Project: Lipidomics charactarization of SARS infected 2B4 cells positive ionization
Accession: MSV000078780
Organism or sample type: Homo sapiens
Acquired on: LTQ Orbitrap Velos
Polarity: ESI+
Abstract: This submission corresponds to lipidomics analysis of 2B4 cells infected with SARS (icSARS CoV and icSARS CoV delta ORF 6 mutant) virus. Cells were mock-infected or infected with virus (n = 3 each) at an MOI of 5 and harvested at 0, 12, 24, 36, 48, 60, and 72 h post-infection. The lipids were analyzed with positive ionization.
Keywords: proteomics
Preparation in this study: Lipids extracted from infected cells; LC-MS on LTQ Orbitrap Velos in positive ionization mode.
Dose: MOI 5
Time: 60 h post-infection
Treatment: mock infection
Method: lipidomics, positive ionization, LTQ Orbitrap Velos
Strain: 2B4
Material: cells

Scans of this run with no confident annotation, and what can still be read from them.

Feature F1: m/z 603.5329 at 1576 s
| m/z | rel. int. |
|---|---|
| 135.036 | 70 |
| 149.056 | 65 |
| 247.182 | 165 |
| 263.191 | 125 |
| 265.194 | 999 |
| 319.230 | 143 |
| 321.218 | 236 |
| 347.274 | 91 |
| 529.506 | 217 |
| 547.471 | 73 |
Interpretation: Best ion formula, uncertain: C39H71O4+.
Fragment ions: 265.194 = C20H25+; 319.230 = C20H31O3+; 547.471 = C35H63O4+ loss of C4H8

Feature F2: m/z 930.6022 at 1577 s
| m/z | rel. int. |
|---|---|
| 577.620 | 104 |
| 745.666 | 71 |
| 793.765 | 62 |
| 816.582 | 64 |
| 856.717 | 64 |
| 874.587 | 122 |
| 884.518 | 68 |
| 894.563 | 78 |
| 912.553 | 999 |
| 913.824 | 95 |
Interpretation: Best ion formula, uncertain: C49H89NO13P+. This ion alone may not settle the call. Some main peaks are unassigned, so the spectrum may be mixed.

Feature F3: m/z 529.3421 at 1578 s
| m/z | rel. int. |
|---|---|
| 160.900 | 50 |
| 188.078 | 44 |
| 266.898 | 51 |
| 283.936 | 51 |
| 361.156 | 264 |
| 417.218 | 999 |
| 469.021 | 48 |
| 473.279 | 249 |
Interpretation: Best ion formula, uncertain: C32H50O4P+. Estimated probability 0.52.
Fragment ions: 361.156 = C20H26O4P+; 417.218 = C24H34O4P+; 473.279 = C28H42O4P+ loss of C4H8

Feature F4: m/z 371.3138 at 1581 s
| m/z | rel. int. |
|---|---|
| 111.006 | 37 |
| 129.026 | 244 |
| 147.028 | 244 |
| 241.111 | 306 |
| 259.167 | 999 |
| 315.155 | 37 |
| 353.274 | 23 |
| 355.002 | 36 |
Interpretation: Composition C22H43O4+; not identified further. A better scan would help confirm this. Some main peaks are unassigned, so the spectrum may be mixed.

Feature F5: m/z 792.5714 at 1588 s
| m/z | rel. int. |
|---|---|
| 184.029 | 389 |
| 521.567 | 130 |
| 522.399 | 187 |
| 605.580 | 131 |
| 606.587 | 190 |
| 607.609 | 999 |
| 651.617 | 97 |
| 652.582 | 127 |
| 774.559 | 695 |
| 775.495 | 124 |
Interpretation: Best ion formula, uncertain: C42H83NO10P+. A better scan would help confirm this. Estimated probability 0.76.
Fragment ions: 521.567 = C36H73O+; 774.559 = C42H81NO9P+ loss of H2O

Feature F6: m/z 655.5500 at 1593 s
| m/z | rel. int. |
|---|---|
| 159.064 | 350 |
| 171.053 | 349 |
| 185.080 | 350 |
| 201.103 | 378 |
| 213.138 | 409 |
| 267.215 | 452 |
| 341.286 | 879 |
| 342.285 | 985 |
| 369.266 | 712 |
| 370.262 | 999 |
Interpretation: Best ion formula, uncertain: C43H73O4+. What was isolated is the M+2 isotope of that ion.

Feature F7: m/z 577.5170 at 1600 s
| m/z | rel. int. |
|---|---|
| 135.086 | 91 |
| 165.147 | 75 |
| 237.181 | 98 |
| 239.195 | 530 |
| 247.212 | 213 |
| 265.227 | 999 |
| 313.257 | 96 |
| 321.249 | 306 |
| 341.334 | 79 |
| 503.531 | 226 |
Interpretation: Best ion formula, uncertain: C37H69O4+. A better scan would help confirm this. Some main peaks are unassigned, so the spectrum may be mixed.

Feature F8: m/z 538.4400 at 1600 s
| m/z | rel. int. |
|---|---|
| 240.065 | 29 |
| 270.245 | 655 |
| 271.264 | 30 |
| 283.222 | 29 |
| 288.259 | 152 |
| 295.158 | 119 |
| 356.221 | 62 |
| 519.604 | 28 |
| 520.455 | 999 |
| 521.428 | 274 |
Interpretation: Best ion formula, uncertain: C32H60NO5+. A better scan would help confirm this.

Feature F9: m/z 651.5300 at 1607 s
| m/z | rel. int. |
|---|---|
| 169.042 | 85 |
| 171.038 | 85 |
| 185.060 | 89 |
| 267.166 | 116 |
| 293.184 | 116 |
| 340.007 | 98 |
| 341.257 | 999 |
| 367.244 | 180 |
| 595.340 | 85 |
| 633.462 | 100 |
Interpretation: Best ion formula, uncertain: C43H71O4+. A better scan would help confirm this. Some main peaks are unassigned, so the spectrum may be mixed.

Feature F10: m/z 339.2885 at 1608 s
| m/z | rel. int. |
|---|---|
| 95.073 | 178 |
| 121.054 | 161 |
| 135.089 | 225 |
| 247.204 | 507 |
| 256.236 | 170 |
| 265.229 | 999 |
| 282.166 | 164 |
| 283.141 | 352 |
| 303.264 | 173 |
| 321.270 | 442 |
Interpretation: Best ion formula, uncertain: C21H39O3+. A better scan would help confirm this. Some main peaks are unassigned, so the spectrum may be mixed.

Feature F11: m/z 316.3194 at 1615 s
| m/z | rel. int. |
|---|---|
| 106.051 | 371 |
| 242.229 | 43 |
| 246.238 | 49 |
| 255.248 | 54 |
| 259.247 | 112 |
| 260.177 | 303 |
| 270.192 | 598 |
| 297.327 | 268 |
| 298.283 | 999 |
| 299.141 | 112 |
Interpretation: Best ion formula, uncertain: C19H42NO2+. A better scan would help confirm this.

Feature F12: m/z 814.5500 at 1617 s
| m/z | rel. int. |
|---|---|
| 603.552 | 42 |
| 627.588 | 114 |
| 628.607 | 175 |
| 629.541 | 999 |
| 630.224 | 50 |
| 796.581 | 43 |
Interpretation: Likely the lipid PS 36:0 (C42H82NO10P, [M+Na]+). This ion alone may not settle the call. Estimated probability 0.73.

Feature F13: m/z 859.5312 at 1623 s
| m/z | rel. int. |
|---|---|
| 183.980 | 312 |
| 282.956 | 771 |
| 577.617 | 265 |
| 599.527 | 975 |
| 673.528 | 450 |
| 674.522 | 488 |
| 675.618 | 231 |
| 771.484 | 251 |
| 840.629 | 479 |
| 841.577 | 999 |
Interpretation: Best ion formula, uncertain: C45H80O13P+. A better scan would help confirm this.

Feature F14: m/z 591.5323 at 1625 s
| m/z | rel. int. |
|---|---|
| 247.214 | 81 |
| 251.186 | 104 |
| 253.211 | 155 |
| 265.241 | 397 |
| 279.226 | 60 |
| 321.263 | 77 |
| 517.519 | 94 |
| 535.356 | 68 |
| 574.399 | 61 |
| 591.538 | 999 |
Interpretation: Best ion formula, uncertain: C38H71O4+. A better scan would help confirm this.

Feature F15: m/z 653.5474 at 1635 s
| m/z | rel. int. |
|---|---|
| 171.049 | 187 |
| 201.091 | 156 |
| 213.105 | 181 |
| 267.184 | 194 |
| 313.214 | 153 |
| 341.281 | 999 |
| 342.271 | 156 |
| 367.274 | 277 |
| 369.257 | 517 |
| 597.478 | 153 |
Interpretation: Composition C43H73O4+; not identified further. A better scan would help confirm this.

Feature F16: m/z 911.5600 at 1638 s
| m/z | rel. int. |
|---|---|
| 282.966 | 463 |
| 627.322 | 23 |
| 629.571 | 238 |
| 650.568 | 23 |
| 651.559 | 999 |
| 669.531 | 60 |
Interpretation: Likely the lipid PI 38:3 (C47H85O13P, [M+Na]+). A better scan would help confirm this. Estimated probability 0.72.

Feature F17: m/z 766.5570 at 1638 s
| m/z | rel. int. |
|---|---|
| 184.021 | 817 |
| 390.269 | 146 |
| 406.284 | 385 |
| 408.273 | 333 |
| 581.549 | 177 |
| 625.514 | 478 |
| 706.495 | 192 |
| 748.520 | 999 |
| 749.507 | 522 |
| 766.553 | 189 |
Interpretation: Best ion formula, uncertain: C40H81NO10P+. A better scan would help confirm this. Estimated probability 0.73.
Fragment ions: 581.549 = C37H73O4+; 625.514 = C34H74O7P+; 706.495 = C37H73NO9P+ loss of C3H8O; 766.553 = C40H81NO10P+ precursor

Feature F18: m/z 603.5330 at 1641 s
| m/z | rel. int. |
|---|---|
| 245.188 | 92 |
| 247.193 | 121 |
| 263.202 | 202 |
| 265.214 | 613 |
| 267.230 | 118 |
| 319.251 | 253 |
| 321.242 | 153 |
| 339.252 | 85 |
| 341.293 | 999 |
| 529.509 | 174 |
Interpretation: Best ion formula, uncertain: C39H71O4+. A better scan would help confirm this.

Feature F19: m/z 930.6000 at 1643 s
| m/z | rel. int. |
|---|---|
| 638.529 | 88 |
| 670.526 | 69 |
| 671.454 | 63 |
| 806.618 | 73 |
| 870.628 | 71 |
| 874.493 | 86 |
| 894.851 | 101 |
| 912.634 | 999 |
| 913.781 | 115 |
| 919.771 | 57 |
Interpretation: Best ion formula, uncertain: C49H89NO13P+. This ion alone may not settle the call. Some main peaks are unassigned, so the spectrum may be mixed.

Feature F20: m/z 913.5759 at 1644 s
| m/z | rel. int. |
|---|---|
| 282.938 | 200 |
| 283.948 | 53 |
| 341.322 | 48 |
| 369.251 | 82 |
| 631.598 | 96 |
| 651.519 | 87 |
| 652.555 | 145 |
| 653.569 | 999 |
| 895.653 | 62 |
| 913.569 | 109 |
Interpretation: Ion C47H87NaO13P+, likely [M+Na]+ of C47H87O13P; structure open. A better scan would help confirm this. Estimated probability 0.76.
Fragment ions: 341.322 = C25H41+; 913.569 = C47H87NaO13P+ precursor

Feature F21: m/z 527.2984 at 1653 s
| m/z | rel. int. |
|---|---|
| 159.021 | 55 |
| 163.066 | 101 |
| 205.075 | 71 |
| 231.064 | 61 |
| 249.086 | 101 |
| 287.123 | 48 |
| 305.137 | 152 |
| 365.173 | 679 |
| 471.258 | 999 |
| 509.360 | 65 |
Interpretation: Best ion formula, uncertain: C31H43O7+. A better scan would help confirm this. Some main peaks are unassigned, so the spectrum may be mixed.

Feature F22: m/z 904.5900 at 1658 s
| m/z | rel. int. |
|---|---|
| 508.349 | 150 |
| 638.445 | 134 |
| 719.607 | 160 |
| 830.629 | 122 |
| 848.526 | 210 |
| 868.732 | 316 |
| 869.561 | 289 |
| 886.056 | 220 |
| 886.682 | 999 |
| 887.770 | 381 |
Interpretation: Best ion formula, uncertain: C47H87NO13P+. A better scan would help confirm this. Some main peaks are unassigned, so the spectrum may be mixed.

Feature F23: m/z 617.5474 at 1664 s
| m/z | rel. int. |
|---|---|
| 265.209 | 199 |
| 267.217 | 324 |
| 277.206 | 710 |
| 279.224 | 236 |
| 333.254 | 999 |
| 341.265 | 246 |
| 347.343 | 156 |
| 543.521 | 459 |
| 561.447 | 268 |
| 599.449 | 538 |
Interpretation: Best ion formula, uncertain: C40H73O4+. A better scan would help confirm this.

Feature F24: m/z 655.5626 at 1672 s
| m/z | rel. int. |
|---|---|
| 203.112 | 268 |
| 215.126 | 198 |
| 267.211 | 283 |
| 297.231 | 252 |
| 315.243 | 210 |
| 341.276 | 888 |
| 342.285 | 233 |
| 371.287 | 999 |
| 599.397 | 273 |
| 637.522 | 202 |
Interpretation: Composition C43H75O4+; not identified further. A better scan would help confirm this. Some main peaks are unassigned, so the spectrum may be mixed.

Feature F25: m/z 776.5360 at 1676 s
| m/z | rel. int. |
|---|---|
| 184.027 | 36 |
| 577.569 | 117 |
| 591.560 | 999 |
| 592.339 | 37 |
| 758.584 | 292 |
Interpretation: Best ion formula, uncertain: C41H79NO10P+. A better scan would help confirm this. Estimated probability 0.68.

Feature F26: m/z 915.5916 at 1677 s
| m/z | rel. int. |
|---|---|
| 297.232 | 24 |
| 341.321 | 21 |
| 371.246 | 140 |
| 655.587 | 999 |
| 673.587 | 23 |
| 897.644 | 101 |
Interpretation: A weak lead: PI 40:4, C49H87O13P, [M+H]+. A better scan would help confirm this. Estimated probability 0.69.

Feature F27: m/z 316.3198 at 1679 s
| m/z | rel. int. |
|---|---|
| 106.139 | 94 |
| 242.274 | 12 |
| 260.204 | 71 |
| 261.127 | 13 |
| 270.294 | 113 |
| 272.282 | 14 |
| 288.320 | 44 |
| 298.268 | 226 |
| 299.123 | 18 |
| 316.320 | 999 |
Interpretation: Best ion formula, uncertain: C19H42NO2+. A better scan would help confirm this.

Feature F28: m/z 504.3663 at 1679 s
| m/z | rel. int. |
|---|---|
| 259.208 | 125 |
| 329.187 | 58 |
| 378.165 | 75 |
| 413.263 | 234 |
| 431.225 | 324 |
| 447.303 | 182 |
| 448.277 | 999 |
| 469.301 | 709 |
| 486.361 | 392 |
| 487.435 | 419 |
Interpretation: Best ion formula, uncertain: C30H50NO5+. A better scan would help confirm this. Some main peaks are unassigned, so the spectrum may be mixed.

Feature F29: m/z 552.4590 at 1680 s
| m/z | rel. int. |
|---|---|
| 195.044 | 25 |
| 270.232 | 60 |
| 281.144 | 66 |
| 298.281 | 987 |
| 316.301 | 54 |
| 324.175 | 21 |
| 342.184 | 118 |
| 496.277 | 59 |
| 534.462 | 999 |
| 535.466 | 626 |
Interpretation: Best ion formula, uncertain: C33H62NO5+. A better scan would help confirm this. Some main peaks are unassigned, so the spectrum may be mixed.

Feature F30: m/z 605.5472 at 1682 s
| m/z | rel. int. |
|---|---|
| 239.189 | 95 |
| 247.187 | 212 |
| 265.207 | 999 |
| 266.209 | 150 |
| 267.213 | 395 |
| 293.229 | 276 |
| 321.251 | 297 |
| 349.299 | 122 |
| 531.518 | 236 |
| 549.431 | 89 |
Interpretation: Best ion formula, uncertain: C39H73O4+. A better scan would help confirm this.
